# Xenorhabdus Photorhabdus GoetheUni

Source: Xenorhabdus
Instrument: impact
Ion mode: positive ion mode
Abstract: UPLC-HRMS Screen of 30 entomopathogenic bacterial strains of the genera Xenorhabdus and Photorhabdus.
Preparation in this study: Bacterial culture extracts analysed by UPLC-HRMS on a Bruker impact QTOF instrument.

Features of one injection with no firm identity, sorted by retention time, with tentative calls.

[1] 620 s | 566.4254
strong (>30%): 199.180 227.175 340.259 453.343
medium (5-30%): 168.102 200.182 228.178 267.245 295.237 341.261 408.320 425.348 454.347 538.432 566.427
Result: [M+H]+ of C30H55N5O5; a weak lead is Viscumamide, CCC(C)C1NC(=O)C(CC(C)C)NC(=O)C(C(C)CC)NC(=O)C(CC(C)C)NC(=O)C(CC(C)C)NC1=O or something close to it. Class: Carboxylic acids and derivatives.
Peak formulas, by exact mass: 199.180 = C11H23N2O+ | 340.259 = C18H34N3O3+ | 538.432 = C29H56N5O4+ (loss of CO) | 566.427 = precursor
Chance of each structure for C30H55N5O5 [M+H]+: 19% CC(C)CC1NC(=O)C(CC(C)C)NC(=O)C(CC(C)C)NC(=O)C(CC(C)C)NC(=O)C(CC(C)C)NC1=O | 13% Viscumamide, CCC(C)C1NC(=O)C(CC(C)C)NC(=O)C(C(C)CC)NC(=O)C(CC(C)C)NC(=O)C(CC(C)C)NC1=O | 7% Clavatustide C, CCC(C)C1NC(=O)C(CC(C)C)NC(=O)C(CC(C)C)NC(=O)C(CC(C)C)NC(=O)C(C(C)CC)NC1=O | 7% Cyclo-(L-Ile-Leu-Leu-Leu-Leu), CCC(C)C1NC(=O)C(CC(C)C)NC(=O)C(CC(C)C)NC(=O)C(CC(C)C)NC(=O)C(CC(C)C)NC1=O | 54% not listed

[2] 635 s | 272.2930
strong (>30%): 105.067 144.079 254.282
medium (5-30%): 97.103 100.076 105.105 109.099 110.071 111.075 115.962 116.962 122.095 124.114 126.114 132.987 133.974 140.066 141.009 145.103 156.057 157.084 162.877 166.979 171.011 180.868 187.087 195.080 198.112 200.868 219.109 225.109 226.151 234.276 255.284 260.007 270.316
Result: Ion formula probably C17H38NO+. Much of the strong signal is not assigned to this ion.

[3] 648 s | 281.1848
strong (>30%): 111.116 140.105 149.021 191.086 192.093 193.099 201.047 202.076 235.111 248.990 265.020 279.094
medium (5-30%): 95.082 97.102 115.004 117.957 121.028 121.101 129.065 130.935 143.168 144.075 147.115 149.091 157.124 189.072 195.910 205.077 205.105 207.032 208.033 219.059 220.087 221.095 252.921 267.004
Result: By mass alone: 121.101 C9H13+, 111.116 C8H15+.

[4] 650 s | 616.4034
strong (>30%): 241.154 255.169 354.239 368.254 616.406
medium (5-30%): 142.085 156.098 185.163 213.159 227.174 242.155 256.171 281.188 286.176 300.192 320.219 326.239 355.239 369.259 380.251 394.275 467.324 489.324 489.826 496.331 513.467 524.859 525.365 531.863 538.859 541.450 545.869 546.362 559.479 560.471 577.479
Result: Tentative formulas, best first: C32H58NO10+, score 0.14.

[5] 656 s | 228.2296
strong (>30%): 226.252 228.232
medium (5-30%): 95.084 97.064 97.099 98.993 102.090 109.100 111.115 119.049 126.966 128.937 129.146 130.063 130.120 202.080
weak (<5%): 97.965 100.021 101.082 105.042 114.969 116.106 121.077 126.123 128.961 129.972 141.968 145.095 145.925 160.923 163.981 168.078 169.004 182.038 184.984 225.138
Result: Ion formula probably C14H30NO+. A better scan would help confirm this.

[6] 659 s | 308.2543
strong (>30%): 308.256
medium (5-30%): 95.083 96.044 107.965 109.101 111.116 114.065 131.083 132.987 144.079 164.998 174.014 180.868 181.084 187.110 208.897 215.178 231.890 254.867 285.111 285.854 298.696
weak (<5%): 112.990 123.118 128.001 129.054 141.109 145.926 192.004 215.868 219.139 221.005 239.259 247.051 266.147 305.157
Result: The ion is C17H35NNaO2+. This ion alone may not settle the call.

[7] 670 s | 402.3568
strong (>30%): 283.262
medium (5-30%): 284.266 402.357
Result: Likely 2-hexadecanoyloxyethyl-bis(2-hydroxyethyl)-methylazanium, CCCCCCCCCCCCCCCC(=O)OCC[N+](C)(CCO)CCO or a close isomer (C23H48NO4, [M]+).
Peak formulas, by exact mass: 283.262 = C18H35O2+ | 402.357 = precursor
Chance of each structure: 70% 2-hexadecanoyloxyethyl-bis(2-hydroxyethyl)-methylazanium, CCCCCCCCCCCCCCCC(=O)OCC[N+](C)(CCO)CCO as [M]+ | 5% 2-[2-[2-(methylamino)ethoxy]ethoxy]ethyl hexadecanoate, CCCCCCCCCCCCCCCC(=O)OCCOCCOCCNC as [M+H]+ | 25% not listed

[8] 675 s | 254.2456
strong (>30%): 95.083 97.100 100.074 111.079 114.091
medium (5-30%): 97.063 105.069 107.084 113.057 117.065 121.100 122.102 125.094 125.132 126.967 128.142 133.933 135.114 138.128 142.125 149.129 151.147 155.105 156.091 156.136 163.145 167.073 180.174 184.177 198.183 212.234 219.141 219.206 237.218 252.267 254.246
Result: A weak lead: FA 16:1 amide, C16H31NO, [M+H]+.
Peak formulas, by exact mass: 97.063 = C6H9O+ | 97.100 = C7H13+ | 100.074 = C5H10NO+ | 105.069 = C8H9+ | 107.084 = C8H11+ | 111.079 = C7H11O+ | 114.091 = C6H12NO+ | 121.100 = C9H13+ | 125.094 = C8H13O+ | 125.132 = C9H17+ | 128.142 = C8H18N+ | 135.114 = C10H15+ | 138.128 = C9H16N+ | 151.147 = C11H19+ | 156.136 = C9H18NO+ (loss of C7H14) | 180.174 = C12H22N+ (loss of C4H10O) | 198.183 = C12H24NO+ (loss of C4H8) | 212.234 = C14H30N+ (loss of C2H2O) | 219.206 = C16H27+ (loss of H2O + NH3) | 237.218 = C16H29O+ (loss of NH3) | 254.246 = precursor

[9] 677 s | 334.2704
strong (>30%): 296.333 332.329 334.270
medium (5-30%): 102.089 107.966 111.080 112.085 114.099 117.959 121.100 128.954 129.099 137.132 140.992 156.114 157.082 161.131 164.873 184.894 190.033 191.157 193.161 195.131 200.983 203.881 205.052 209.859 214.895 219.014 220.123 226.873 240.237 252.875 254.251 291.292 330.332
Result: Ion formula probably C19H37NNaO2+. This ion alone may not settle the call. Much of the strong signal is not assigned to this ion.

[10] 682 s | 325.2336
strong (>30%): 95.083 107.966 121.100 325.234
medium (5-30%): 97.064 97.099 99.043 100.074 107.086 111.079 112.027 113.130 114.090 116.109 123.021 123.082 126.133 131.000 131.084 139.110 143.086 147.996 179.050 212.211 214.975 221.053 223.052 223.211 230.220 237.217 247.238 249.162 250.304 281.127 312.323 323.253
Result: Ion formula probably C17H34NaO4+. This ion alone may not settle the call.

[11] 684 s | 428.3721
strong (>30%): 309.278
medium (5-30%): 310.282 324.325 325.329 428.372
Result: [M]+ of C25H50NO4; a weak lead is CCCCCCCCC=CCCCCCCCC(=O)OCC[N+](C)(CCO)CCO or something close to it.
Peak formulas, by exact mass: 309.278 = C20H37O2+ | 324.325 = C21H42NO+ | 428.372 = precursor
Chance of each structure for C25H50NO4 [M]+: 56% CCCCCCCCC=CCCCCCCCC(=O)OCC[N+](C)(CCO)CCO | 44% not listed

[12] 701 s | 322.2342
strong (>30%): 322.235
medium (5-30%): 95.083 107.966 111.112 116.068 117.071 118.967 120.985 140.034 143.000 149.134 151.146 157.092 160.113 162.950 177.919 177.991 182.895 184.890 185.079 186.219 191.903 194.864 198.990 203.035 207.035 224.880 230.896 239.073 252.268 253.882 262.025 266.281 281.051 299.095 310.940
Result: Ion formula probably C17H33NNaO3+. This ion alone may not settle the call.

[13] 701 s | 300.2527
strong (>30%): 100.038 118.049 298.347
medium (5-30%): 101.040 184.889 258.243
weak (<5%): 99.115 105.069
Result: C17H34NO3+; most likely C17H33NO3 as [M+H]+. No structure assigned.
Peak formulas, by exact mass: 99.115 = C7H15+ | 100.038 = C4H6NO2+ | 105.069 = C8H9+ | 118.049 = C4H8NO3+

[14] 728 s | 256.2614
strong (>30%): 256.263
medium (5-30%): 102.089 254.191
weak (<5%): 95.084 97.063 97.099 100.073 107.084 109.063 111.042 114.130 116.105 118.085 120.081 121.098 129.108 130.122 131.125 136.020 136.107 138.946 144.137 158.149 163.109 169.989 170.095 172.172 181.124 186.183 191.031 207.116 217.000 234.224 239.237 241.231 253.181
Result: C16H34NO+; most likely C16H33NO as [M+H]+. No structure assigned. A better scan would help confirm this.
Peak formulas, by exact mass: 95.084 = C7H11+ | 97.063 = C6H9O+ | 97.099 = C7H13+ | 100.073 = C5H10NO+ | 102.089 = C5H12NO+ | 107.084 = C8H11+ | 116.105 = C6H14NO+ | 130.122 = C7H16NO+ | 144.137 = C8H18NO+ | 186.183 = C11H24NO+ (loss of C5H10) | 239.237 = C16H31O+ (loss of NH3) | 256.263 = precursor

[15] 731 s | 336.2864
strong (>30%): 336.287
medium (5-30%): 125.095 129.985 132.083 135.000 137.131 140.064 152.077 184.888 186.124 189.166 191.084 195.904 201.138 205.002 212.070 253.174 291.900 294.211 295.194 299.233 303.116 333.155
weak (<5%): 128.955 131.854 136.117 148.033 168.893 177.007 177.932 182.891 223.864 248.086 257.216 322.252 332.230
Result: The ion is C19H39NNaO2+. This ion alone may not settle the call.

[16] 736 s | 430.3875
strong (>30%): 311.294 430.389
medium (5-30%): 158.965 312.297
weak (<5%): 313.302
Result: [M]+ of C25H52NO4; a weak lead is bis(2-hydroxyethyl)-methyl-(2-octadecanoyloxyethyl)azanium, CCCCCCCCCCCCCCCCCC(=O)OCC[N+](C)(CCO)CCO or something close to it.
Peak formulas, by exact mass: 311.294 = C20H39O2+ | 430.389 = precursor
Chance of each structure: 62% bis(2-hydroxyethyl)-methyl-(2-octadecanoyloxyethyl)azanium, CCCCCCCCCCCCCCCCCC(=O)OCC[N+](C)(CCO)CCO as [M]+ | 4% 2-(2-prop-2-enoxyethoxy)ethyl octadecanoate, C=CCOCCOCCOC(=O)CCCCCCCCCCCCCCCCC as [M+NH4]+ | 3% 2-[2-[2-(methylamino)ethoxy]ethoxy]ethyl octadecanoate, CCCCCCCCCCCCCCCCCC(=O)OCCOCCOCCNC as [M+H]+ | 31% not listed
